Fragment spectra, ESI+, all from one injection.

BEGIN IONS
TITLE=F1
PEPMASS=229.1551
70.064 16 C4H8N+
84.080 3
96.080 7 C6H10N+
100.075 2
114.055 10 C5H8NO2+
114.091 4
116.070 3
124.075 5 C7H10NO+
126.091 2
142.086 100 C7H12NO2+ (loss of C4H9NO)
143.089 6
170.082 3
229.155 86 C11H21N2O3+ (precursor)
END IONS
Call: Tentatively Tmap, CC(C(=O)N1CCCC1C(=O)[O-])[N+](C)(C)C (C11H21N2O3, [M]+). Estimated probability 0.69. Elutes at 19 s.
Possible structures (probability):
Tmap, CC(C(=O)N1CCCC1C(=O)[O-])[N+](C)(C)C as [M]+: 69%
C[N+](C)(C)CCC(=O)N1CCCC1C(=O)O as [M]+ (in silico): 3%
not listed: 28%

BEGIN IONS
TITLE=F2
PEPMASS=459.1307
182.050 89
208.029 100 C7H6N5OS+
209.030 10
269.120 9
286.148 5
287.146 5 C10H19N6O4+
327.088 29
END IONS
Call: Likely CSc1nc(NC(=O)NC(C(=O)O)C(C)O)c2ncn(C3OC(CO)C(O)C3O)c2n1 (C16H22N6O8S, [M+H]+). Likely class: Purine nucleosides. Estimated probability 0.74. Elutes at 169 s.
Possible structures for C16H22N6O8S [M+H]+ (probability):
CSc1nc(NC(=O)NC(C(=O)O)C(C)O)c2ncn(C3OC(CO)C(O)C3O)c2n1: 74%
not listed: 26%

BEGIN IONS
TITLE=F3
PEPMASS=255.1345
84.078 9
98.973 5
111.045 6
131.085 6 C10H11+
132.082 6 C9H10N+
133.090 11 C9H11N+•
134.096 7 C9H12N+
136.931 5
146.097 8
148.112 100 C10H14N+
148.993 6
158.094 12
175.122 20 C11H15N2+ (loss of CH4O4)
END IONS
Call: Likely formula C12H18N2O4 ([M+H]+, ion C12H19N2O4+). Estimated probability 0.87. Elutes at 48 s.
Possible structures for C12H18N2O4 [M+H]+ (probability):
pyrraline, NC(CCCCn1c(C=O)ccc1CO)C(=O)O: 30%
not listed: 70%

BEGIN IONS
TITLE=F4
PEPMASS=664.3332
245.076 7
359.108 5
413.267 6
470.289 8
488.301 100 C28H42NO6+
489.304 24
526.312 23
527.311 11 C27H45NO9+•
664.337 30 C32H51NNaO12+ (precursor)
END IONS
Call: Likely formula C32H51NO12 ([M+Na]+, ion C32H51NNaO12+). Likely class: Steroids and steroid derivatives. Estimated probability 0.75. Elutes at 230 s.

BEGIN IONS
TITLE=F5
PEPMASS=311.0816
85.028 10 C4H5O2+
92.049 18 C6H6N+ from *c1ccc(N)cc1
108.044 35 C6H6NO+
109.047 3
121.101 3
127.050 4
141.053 4
149.096 6 C10H13O+
154.062 10 C6H8N3O2+ from *Nc1cc(OC)nc(OC)n1
155.068 7
156.012 37 C6H6NO2S+ from *S(=O)(=O)c1ccc(N)cc1
156.077 100 C6H10N3O2+ from *Nc1cc(OC)nc(OC)n1
157.014 4
157.080 7
167.107 14 C10H15O2+
173.058 8
218.023 11 C6H8N3O4S+ from *S(=O)(=O)Nc1cc(OC)nc(OC)n1
230.080 4
245.104 15 C12H13N4O2+ (loss of H2O2S)
251.129 4
311.081 21 C12H15N4O4S+ (precursor)
END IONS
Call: Likely Sulfadimethoxine, COc1cc(NS(=O)(=O)c2ccc(N)cc2)nc(OC)n1 (C12H14N4O4S, [M+H]+). Estimated probability 0.78. Elutes at 232 s.
Possible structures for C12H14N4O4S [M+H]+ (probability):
Sulfadimethoxine, COc1cc(NS(=O)(=O)c2ccc(N)cc2)nc(OC)n1: 78%
sulphamoprine, COc1cc(OC)nc(NS(=O)(=O)c2ccc(N)cc2)n1: 9%
Sulfadoxine, COc1ncnc(NS(=O)(=O)c2ccc(N)cc2)c1OC: 5%
not listed: 8%

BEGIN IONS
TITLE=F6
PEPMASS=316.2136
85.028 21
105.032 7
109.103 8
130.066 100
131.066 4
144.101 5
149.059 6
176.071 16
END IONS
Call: Low-mass fragments fit 85.028 C4H5O2+. Tentative formulas, best first: C16H30NO5+ 0.35. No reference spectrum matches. Elutes at 174 s.

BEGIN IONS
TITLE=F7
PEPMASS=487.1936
151.076 4
159.082 2
163.000 8 C6H4NaO4+
181.012 2
197.081 80 C10H13O4+
198.085 12
199.021 15 C6H8NaO6+
200.025 2
253.160 2
261.111 2
293.140 13 C16H21O5+
294.155 2
311.163 27 C18H24NaO3+
312.168 5
385.117 2
487.195 100 C24H32NaO9+ (precursor)
END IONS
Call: [M+Na]+ of C24H32O9; a weak lead is 16-Glucuronide-estriol, CC12CCC3c4ccc(O)cc4CCC3C1CC(OC1OC(C(=O)O)C(O)C(O)C1O)C2O or something close to it. Estimated probability 0.59. Elutes at 216 s.
Possible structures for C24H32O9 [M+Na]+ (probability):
16-Glucuronide-estriol, CC12CCC3c4ccc(O)cc4CCC3C1CC(OC1OC(C(=O)O)C(O)C(O)C1O)C2O: 59%
not listed: 41%

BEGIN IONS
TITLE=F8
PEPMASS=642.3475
76.039 2
121.101 2
135.117 2
158.080 7 C7H12NO3+
159.119 6
173.135 2
189.130 3
199.151 6
209.134 11
211.148 3
213.162 5
223.148 3
227.143 12 C16H19O+
227.176 4
229.159 5 C16H21O+
237.167 2
255.173 3
281.186 2
302.174 2
309.254 3
318.208 2
319.242 12 C24H31+
320.245 5
332.232 2
337.254 39 C24H33O+
338.258 11
355.264 4 C24H35O2+
356.268 2
412.285 100 C26H38NO3+
413.287 25
414.287 3
430.295 20 C26H40NO4+
431.301 9 C23H43O7+
432.295 3
448.309 6
544.329 3
END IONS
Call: [M+H]+ of C32H51NO12; a weak lead is CC(CCC(=O)NCC(=O)O)C1CCC2C3C(O)CC4CC(OC5OC(C(=O)O)C(O)C(O)C5O)CCC4(C)C3CC(O)C12C or something close to it. Likely class: Steroids and steroid derivatives. Estimated probability 0.52. Elutes at 229 s.
Possible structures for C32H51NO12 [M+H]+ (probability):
CC(CCC(=O)NCC(=O)O)C1CCC2C3C(O)CC4CC(OC5OC(C(=O)O)C(O)C(O)C5O)CCC4(C)C3CC(O)C12C: 41%
CC(CCC(=O)NCC(=O)O)C1CCC2C3C(O)CC4CC(O)CCC4(C)C3CC(OC3OC(C(=O)O)C(O)C(O)C3O)C12C (in silico): 4%
CC(CCC(=O)NCC(=O)O)C1CCC2C3CCC4CC(OC5OC(C(=O)O)C(O)C(O)C5O)CC(O)C4(C)C3CC(O)C12C: 4%
not listed: 51%

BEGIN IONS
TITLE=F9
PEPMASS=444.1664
191.086 36 C15H11+
192.086 5 C7H14NO5+
208.092 5
219.081 92 C16H11O+
220.086 35
236.081 12
237.090 7 C16H13O2+
251.107 100 C17H15O2+
252.111 28
268.131 6
END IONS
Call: Ion formula C23H26NO8+; adduct and structure open. This scan alone may not settle the call. Estimated probability 0.95. Elutes at 156 s.

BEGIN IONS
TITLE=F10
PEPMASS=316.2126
81.070 7 C6H9+
84.080 17 C5H10N+
95.086 5 C7H11+
102.091 100 C5H12NO+
103.094 6
104.094 6
105.032 15
115.038 13 C5H7O3+
116.996 6
123.117 32 C9H15+
128.106 7 C7H14NO+
149.059 30 C9H9O2+
316.209 13 C16H30NO5+ (precursor)
END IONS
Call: Likely formula C16H29NO5 ([M+H]+, ion C16H30NO5+). Estimated probability 0.89. Elutes at 146 s.
Possible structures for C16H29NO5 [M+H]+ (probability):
COC(=O)CCC(=O)OCCN1C(C)(C)CC(O)CC1(C)C: 21%
COC(=O)CCC(=O)OC1CC(C)(C)N(CCO)C(C)(C)C1 (in silico): 6%
not listed: 73%

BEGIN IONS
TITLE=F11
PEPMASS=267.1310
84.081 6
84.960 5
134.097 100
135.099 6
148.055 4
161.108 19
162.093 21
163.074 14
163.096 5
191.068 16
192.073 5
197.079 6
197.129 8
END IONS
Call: Low-mass fragments fit 84.081 C5H10N+. Formula: undetermined. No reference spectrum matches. Elutes at 198 s.

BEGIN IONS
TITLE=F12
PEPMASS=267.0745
115.053 7 C9H7+
142.065 12 C10H8N+
170.060 100 C11H8NO+ (loss of C2H4NNaO2)
171.064 14
END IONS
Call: Best ion formula, uncertain: C13H12N2NaO3+. Estimated probability 0.78. Elutes at 204 s.
Possible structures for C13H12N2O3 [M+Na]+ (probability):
2-[3-(1H-indol-2-yl)prop-2-enoylamino]acetic acid, O=C(O)CNC(=O)C=Cc1cc2ccccc2[nH]1: 15%
Indolyl-3-acryloylglycine, O=C(O)CNC(=O)C=Cc1c[nH]c2ccccc12: 5%
not listed: 80%

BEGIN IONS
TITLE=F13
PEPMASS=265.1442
98.986 6
123.081 21 C8H11O+
144.991 14
151.042 5
151.075 100 C9H11O2+
152.078 10
203.107 6 C13H15O2+ (loss of C2H6O2)
END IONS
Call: Tentatively Gamma-CEHC, Cc1c(O)cc2c(c1C)OC(C)(CCC(=O)O)CC2 (C15H20O4, [M+H]+). Likely class: Benzopyrans. Estimated probability 0.58. Elutes at 226 s.
Possible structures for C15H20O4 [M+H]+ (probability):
Gamma-CEHC, Cc1c(O)cc2c(c1C)OC(C)(CCC(=O)O)CC2: 58%
Cc1cc2c(c(C)c1O)CC(CC(=O)O)C(C)(C)O2: 5%
Cc1cc2c(c(C)c1O)CCC(C)(CCC(=O)O)O2: 4%
Cc1cc(O)c(C)c2c1OC(C)(CCC(=O)O)CC2: 3%
not listed: 30%

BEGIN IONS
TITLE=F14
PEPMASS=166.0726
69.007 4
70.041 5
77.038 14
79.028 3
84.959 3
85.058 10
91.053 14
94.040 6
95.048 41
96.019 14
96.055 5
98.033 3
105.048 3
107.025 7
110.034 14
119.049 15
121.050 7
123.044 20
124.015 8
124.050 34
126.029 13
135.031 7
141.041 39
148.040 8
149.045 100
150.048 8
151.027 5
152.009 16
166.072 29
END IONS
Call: Likely formula C6H7N5O ([M+H]+, ion C6H8N5O+). Elutes at 20 s.

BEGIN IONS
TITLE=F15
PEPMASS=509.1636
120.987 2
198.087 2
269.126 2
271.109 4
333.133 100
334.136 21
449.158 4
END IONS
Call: Best ion formula, uncertain: C22H30NaO12+. Estimated probability 0.67. Elutes at 216 s.

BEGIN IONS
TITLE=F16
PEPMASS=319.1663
85.028 24 C4H5O2+
130.065 100 C9H8N+
131.067 7
137.097 3
144.103 9
176.071 20 C10H10NO2+
177.074 4
260.091 8 C14H14NO4+ (loss of C3H9N)
319.166 13 C17H23N2O4+ (precursor)
END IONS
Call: Tentatively C[N+](C)(C)CC(CC(=O)[O-])OC(=O)Cc1c[nH]c2ccccc12 (C17H22N2O4, [M+H]+). Estimated probability 0.64. Elutes at 174 s.
Possible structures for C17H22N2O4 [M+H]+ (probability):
C[N+](C)(C)CC(CC(=O)[O-])OC(=O)Cc1c[nH]c2ccccc12: 64%
not listed: 36%

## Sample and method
Sample origin: Homo sapiens
Acquired on: maXis
Run details: clinical group: pregnant; material: urine; method: C18 RP-UHPLC, positive, Bruker maXis Impact; treatment: after probiotic supplement
Study: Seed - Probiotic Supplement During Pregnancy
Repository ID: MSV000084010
